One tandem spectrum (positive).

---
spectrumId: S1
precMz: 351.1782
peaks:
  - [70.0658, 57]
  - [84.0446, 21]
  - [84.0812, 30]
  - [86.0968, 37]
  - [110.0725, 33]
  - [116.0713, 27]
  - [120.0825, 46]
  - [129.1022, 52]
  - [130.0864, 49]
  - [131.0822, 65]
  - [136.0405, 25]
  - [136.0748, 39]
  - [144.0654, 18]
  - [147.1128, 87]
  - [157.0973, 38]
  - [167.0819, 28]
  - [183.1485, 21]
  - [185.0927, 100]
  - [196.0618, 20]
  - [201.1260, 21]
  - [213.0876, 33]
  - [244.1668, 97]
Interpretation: Best ion formula, uncertain: C14H27N2O8+. The call may need more than this one scan. Retention time: 150 s.
Peaks: 185.0927 C8H13N2O3+; 183.1485 C10H19N2O+; 167.0819 C8H11N2O2+; 157.0973 C7H13N2O2+; 144.0654 C6H10NO3+; 131.0822 C5H11N2O2+; 130.0864 C6H12NO2+; 116.0713 C5H10NO2+; 86.0968 C5H12N+; 84.0812 C5H10N+; 84.0446 C4H6NO+; 70.0658 C4H8N+

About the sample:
Species: Mus musculus
Instrument: impact
Method: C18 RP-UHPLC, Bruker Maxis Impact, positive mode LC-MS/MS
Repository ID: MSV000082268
